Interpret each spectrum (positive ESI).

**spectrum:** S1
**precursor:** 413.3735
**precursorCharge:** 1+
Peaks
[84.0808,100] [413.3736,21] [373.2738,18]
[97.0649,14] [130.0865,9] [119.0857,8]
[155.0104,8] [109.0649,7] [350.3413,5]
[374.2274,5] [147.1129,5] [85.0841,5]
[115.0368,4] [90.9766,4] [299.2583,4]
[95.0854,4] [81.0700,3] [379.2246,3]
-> C24H49N2O3+; most likely C24H48N2O3 as [M+H]+. No structure assigned. Class: Carboxylic acids and derivatives. Estimated probability 0.94. It comes off at 5.5 min.
Candidates for C24H48N2O3 [M+H]+, with the chance of each: 2-amino-6-(octadecanoylamino)hexanoic acid, CCCCCCCCCCCCCCCCCC(=O)NCCCCC(N)C(=O)O, p=0.21; none of these, p=0.79
Peak assignments: 413.3736 = C24H49N2O3+ (precursor); 350.3413 = C23H44NO+ (loss of CH5NO2); 299.2583 = C18H35O3+ (loss of C6H14N2); 147.1129 = C6H15N2O2+; 130.0865 = C6H12NO2+; 119.0857 = C9H11+; 109.0649 = C7H9O+; 97.0649 = C6H9O+; 84.0808 = C5H10N+

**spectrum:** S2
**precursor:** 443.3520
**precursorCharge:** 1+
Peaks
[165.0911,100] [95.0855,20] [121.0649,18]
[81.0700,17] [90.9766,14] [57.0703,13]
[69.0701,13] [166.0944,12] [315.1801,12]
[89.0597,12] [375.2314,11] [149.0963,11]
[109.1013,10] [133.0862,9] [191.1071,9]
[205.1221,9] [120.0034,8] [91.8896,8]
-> C29H47O3+; most likely C29H46O3 as [M+H]+. No structure assigned. Estimated probability 0.78. It comes off at 5.5 min.
Candidates for C29H46O3 [M+H]+, with the chance of each: CC(C)=CCCC(C)=CCCC(C)=CCCC(C)(O)CCc1c(C)c(O)c(C)c(C)c1O, p=0.17; CC(C)=CCCC(C)=CCCC(C)=CCCC(C)(O)CCc1c(C)c(C)c(O)c(O)c1C, p=0.05; none of these, p=0.78
Peak assignments: 205.1221 = C13H17O2+; 191.1071 = C12H15O2+; 165.0911 = C10H13O2+; 149.0963 = C10H13O+; 121.0649 = C8H9O+; 109.1013 = C8H13+; 95.0855 = C7H11+; 81.0700 = C6H9+; 69.0701 = C5H9+; 57.0703 = C4H9+

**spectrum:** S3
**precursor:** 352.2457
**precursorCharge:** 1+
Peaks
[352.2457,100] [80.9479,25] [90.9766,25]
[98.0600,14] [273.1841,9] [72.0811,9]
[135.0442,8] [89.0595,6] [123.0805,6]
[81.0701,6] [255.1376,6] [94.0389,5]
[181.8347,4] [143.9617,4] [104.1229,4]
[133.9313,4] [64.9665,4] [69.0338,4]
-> Ion formula C18H35NNaO4+; adduct and structure open. This ion alone may not settle the call. It comes off at 5.6 min.

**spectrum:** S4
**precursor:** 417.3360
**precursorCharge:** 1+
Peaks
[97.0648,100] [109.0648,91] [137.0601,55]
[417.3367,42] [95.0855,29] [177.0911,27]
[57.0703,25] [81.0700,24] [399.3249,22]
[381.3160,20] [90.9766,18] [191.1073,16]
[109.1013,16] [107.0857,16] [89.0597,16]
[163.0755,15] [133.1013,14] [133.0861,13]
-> C27H45O3+; most likely C27H44O3 as [M+H]+. No structure assigned. Class: Steroids and steroid derivatives. Estimated probability 0.84. It comes off at 5.6 min.
Candidates for C27H44O3 [M+H]+, with the chance of each: CC(CCCC(C)C1CCC2C3CCC4=CC(=O)CCC4(C)C3CCC12C)C(O)O, p=0.21; 7alpha,26-dihydroxycholest-4-en-3-one, CC(CO)CCCC(C)C1CCC2C3C(O)CC4=CC(=O)CCC4(C)C3CCC12C, p=0.05; CC(CCCC(C)(O)CO)C1CCC2C3CCC4=CC(=O)CCC4(C)C3CCC12C, p=0.05; 7alpha,12alpha-dihydroxycholest-4-en-3-one, CC(C)CCCC(C)C1CCC2C3C(O)CC4=CC(=O)CCC4(C)C3CC(O)C12C, p=0.03; CC(C(O)CCC(C)(C)O)C1CCC2C3CCC4=CC(=O)CCC4(C)C3CCC12C, p=0.03; none of these, p=0.63
Peak assignments: 417.3367 = C27H45O3+ (precursor); 399.3249 = C27H43O2+ (loss of H2O); 381.3160 = C27H41O+ (loss of 2 H2O); 191.1073 = C12H15O2+; 177.0911 = C11H13O2+; 163.0755 = C10H11O2+; 137.0601 = C8H9O2+; 133.1013 = C10H13+; 109.1013 = C8H13+; 109.0648 = C7H9O+; 107.0857 = C8H11+; 97.0648 = C6H9O+; 95.0855 = C7H11+; 81.0700 = C6H9+; 57.0703 = C4H9+

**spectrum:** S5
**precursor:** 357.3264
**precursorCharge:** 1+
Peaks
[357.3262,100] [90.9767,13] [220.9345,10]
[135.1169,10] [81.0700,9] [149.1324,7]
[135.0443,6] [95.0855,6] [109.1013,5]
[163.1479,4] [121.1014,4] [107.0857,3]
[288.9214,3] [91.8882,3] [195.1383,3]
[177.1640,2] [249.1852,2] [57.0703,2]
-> Best ion formula, uncertain: C24H41N2+. Estimated probability 0.65. It comes off at 5.7 min.
Candidates for C24H42N2O [M+H-H2O]+, with the chance of each: CC(CCC(=O)NN)C1CCC2C3CCC4CCCCC4(C)C3CCC12C, p=0.12; CC(CCC(N)=O)C1CCC2C3CCC4CC(N)CCC4(C)C3CCC12C, p=0.07; none of these, p=0.81
Peak assignments: 357.3262 = C24H41N2+ (precursor); 177.1640 = C13H21+ (loss of C11H20N2); 163.1479 = C12H19+ (loss of C12H22N2); 149.1324 = C11H17+; 135.1169 = C10H15+; 121.1014 = C9H13+; 109.1013 = C8H13+; 107.0857 = C8H11+; 95.0855 = C7H11+; 81.0700 = C6H9+; 57.0703 = C4H9+

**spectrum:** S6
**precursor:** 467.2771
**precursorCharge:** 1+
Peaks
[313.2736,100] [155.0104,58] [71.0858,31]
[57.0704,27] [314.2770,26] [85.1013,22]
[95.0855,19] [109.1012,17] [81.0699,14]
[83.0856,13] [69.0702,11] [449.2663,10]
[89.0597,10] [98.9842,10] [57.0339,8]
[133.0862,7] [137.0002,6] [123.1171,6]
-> Best ion formula, uncertain: C22H44O8P+. Class: Glycerophospholipids. Estimated probability 0.68. It comes off at 5.7 min.
Peak assignments: 449.2663 = C22H42O7P+ (loss of H2O); 313.2736 = C19H37O3+ (loss of C3H7O5P); 155.0104 = C3H8O5P+; 137.0002 = C3H6O4P+; 133.0862 = C6H13O3+; 123.1171 = C9H15+; 109.1012 = C8H13+; 98.9842 = H4O4P+; 95.0855 = C7H11+; 89.0597 = C4H9O2+; 85.1013 = C6H13+; 83.0856 = C6H11+; 81.0699 = C6H9+; 71.0858 = C5H11+; 69.0702 = C5H9+; 57.0704 = C4H9+; 57.0339 = C3H5O+

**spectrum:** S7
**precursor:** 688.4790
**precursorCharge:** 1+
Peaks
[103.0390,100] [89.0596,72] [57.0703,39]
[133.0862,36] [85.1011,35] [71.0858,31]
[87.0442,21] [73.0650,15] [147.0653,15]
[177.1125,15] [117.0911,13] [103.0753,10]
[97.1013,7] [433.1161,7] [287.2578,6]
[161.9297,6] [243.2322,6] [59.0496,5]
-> Low-mass fragments fit 147.0653 C6H11O4+, 133.0862 C6H13O3+, 117.0911 C6H13O2+, 103.0753 C5H11O2+, 103.0390 C4H7O3+, 97.1013 C7H13+, 89.0596 C4H9O2+, 87.0442 C4H7O2+, 85.1011 C6H13+, 73.0650 C4H9O+, 71.0858 C5H11+, 57.0703 C4H9+. Commonly read as 133.0862 (polyethylene glycol unit), 89.0596 (polyethylene glycol unit), though other structures fit. Ranked ion formulas (unconfirmed): C40H66NO8+, score 0.46. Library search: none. It comes off at 5.7 min.

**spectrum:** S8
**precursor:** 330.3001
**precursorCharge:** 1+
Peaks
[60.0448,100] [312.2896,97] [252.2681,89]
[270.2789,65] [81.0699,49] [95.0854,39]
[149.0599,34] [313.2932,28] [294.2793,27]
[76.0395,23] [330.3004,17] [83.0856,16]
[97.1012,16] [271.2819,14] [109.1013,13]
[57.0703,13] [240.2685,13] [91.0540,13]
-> C19H40NO3+; most likely C19H39NO3 as [M+H]+. No structure assigned. Estimated probability 0.95. It comes off at 5.7 min.
Peak assignments: 330.3004 = C19H40NO3+ (precursor); 312.2896 = C19H38NO2+ (loss of H2O); 294.2793 = C19H36NO+ (loss of 2 H2O); 270.2789 = C17H36NO+ (loss of C2H4O2); 252.2681 = C17H34N+ (loss of C2H6O3); 240.2685 = C16H34N+ (loss of C3H6O3); 109.1013 = C8H13+; 97.1012 = C7H13+; 95.0854 = C7H11+; 91.0540 = C7H7+; 83.0856 = C6H11+; 81.0699 = C6H9+; 76.0395 = C2H6NO2+; 60.0448 = C2H6NO+; 57.0703 = C4H9+

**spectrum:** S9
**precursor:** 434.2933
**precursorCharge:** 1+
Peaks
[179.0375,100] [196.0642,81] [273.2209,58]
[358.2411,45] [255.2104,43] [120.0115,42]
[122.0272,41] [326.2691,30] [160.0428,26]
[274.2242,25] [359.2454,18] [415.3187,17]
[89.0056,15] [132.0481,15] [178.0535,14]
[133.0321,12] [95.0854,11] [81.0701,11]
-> [M+H]+ of C22H43NO5S; a weak lead is CCCCCCCCCCCCCCCC(=O)NC(CSCC(O)CO)C(=O)O or something close to it. Class: Carboxylic acids and derivatives. Estimated probability 0.65. It comes off at 5.8 min.
Candidates for C22H43NO5S [M+H]+, with the chance of each: CCCCCCCCCCCCCCCC(=O)NC(CSCC(O)CO)C(=O)O, p=0.65; CCCCCCCCCCCCCCCC(=O)NC(CSC(CO)CO)C(=O)O, p=0.05; none of these, p=0.30
Peak assignments: 358.2411 = C19H36NO3S+ (loss of C3H8O2); 326.2691 = C19H36NO3+ (loss of C3H8O2S); 273.2209 = C19H29O+ (loss of C3H15NO4S); 255.2104 = C19H27+ (loss of C3H17NO5S); 196.0642 = C6H14NO4S+; 179.0375 = C6H11O4S+; 178.0535 = C6H12NO3S+; 160.0428 = C6H10NO2S+; 133.0321 = C5H9O2S+; 132.0481 = C5H10NOS+; 122.0272 = C3H8NO2S+; 120.0115 = C3H6NO2S+; 95.0854 = C7H11+; 89.0056 = C3H5OS+; 81.0701 = C6H9+

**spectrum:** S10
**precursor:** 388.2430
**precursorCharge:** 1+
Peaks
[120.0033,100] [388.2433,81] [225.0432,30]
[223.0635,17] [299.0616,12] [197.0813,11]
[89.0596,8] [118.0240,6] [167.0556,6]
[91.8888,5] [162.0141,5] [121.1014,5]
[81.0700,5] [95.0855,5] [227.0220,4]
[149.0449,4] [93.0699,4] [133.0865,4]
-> Reads as siloxane background ion. Estimated probability 0.95. It comes off at 5.8 min.

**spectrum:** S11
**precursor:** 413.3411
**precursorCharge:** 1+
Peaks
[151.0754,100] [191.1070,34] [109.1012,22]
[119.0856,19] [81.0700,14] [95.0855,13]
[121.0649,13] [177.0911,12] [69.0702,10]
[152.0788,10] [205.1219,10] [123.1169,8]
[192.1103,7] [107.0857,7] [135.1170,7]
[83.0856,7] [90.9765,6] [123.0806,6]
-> [M+H]+ of C28H44O2; a weak lead is CC(C)=CCCC(C)CCCC(C)=CCCC1(C)CCc2cc(O)c(C)c(C)c2O1 or something close to it. Class: Prenol lipids. Estimated probability 0.51. It comes off at 5.8 min.
Candidates for C28H44O2 [M+H]+, with the chance of each: CC(C)=CCCC(C)CCCC(C)=CCCC1(C)CCc2cc(O)c(C)c(C)c2O1, p=0.31; CC(=CCCC1(C)CCc2c(C)c(O)cc(C)c2O1)CCC=C(C)CCCC(C)C, p=0.18; C=CC(C(C)CCC=C(C)CCCC(C)C)C1(C)CCc2c(C)c(O)cc(C)c2O1, p=0.04; none of these, p=0.47
Peak assignments: 205.1219 = C13H17O2+; 191.1070 = C12H15O2+; 177.0911 = C11H13O2+; 151.0754 = C9H11O2+; 135.1170 = C10H15+; 123.1169 = C9H15+; 123.0806 = C8H11O+; 121.0649 = C8H9O+; 119.0856 = C9H11+; 109.1012 = C8H13+; 107.0857 = C8H11+; 95.0855 = C7H11+; 83.0856 = C6H11+; 81.0700 = C6H9+; 69.0702 = C5H9+

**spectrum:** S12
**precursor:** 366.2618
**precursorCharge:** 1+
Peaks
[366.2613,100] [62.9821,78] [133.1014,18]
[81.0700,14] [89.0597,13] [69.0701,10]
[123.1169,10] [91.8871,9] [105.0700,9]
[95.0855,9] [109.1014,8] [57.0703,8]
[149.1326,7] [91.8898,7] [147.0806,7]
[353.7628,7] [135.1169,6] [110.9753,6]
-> Low-mass fragments fit 149.1326 C11H17+, 135.1169 C10H15+, 133.1014 C10H13+, 123.1169 C9H15+, 109.1014 C8H13+, 105.0700 C8H9+, 95.0855 C7H11+, 89.0597 C4H9O2+, 81.0700 C6H9+, 69.0701 C5H9+, 57.0703 C4H9+. Commonly read as 89.0597 (polyethylene glycol unit), though other structures fit. Formula: undetermined. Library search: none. It comes off at 5.8 min.

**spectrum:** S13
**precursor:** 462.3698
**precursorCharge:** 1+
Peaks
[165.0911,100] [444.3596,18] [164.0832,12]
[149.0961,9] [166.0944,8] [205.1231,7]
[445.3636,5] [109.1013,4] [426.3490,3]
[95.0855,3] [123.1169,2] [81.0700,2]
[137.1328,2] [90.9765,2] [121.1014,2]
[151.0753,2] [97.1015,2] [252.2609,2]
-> Losses from the precursor: H2O to 444.3596. Ranked ion formulas (unconfirmed): C25H53NO4P+, score 0.81; C27H48N3O3+, score 0.14. If right, neutral C25H52NO4P, [M+H]+. If C25H53NO4P+: main product ions: 444.3596 C25H51NO3P+, 149.0961 C10H13O+. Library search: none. It comes off at 6.1 min.

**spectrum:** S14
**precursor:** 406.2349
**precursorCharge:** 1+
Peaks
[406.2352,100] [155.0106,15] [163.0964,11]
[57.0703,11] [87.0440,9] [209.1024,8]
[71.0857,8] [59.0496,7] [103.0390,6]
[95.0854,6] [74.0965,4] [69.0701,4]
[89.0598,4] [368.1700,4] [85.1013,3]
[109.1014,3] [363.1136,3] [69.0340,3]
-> [M+Na]+ of C24H33NO3; a weak lead is guineensine, CC(C)CNC(=O)C=CC=CCCCCCCC=Cc1ccc2c(c1)OCO2 or something close to it. Class: Benzodioxoles. This ion alone may not settle the call. Estimated probability 0.64. It comes off at 6.2 min.
Peak assignments: 406.2352 = C24H33NNaO3+ (precursor); 109.1014 = C8H13+; 103.0390 = C4H7O3+; 95.0854 = C7H11+; 87.0440 = C4H7O2+; 85.1013 = C6H13+; 74.0965 = C4H12N+; 71.0857 = C5H11+; 69.0701 = C5H9+; 69.0340 = C4H5O+; 59.0496 = C3H7O+; 57.0703 = C4H9+

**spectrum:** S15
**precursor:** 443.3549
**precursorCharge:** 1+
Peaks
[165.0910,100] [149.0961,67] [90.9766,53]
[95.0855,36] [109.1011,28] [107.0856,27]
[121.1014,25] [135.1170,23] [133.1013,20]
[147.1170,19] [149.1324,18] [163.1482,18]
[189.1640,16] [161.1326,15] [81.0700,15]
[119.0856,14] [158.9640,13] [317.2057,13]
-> Low-mass fragments fit 165.0910 C10H13O2+, 163.1482 C12H19+, 161.1326 C12H17+, 149.1324 C11H17+, 149.0961 C10H13O+, 147.1170 C11H15+, 135.1170 C10H15+, 133.1013 C10H13+, 121.1014 C9H13+, 119.0856 C9H11+, 109.1011 C8H13+, 107.0856 C8H11+, 95.0855 C7H11+, 81.0700 C6H9+. Formula: undetermined. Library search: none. It comes off at 6.3 min.

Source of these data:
Species: Homo sapiens
Instrument: Q Exactive
Preparation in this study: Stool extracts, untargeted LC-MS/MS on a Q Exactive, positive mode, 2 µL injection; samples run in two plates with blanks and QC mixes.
Material: stool
Clinical group: schizophrenia
Method: positive mode, Q Exactive
Data set: Schizophrenia and aging study
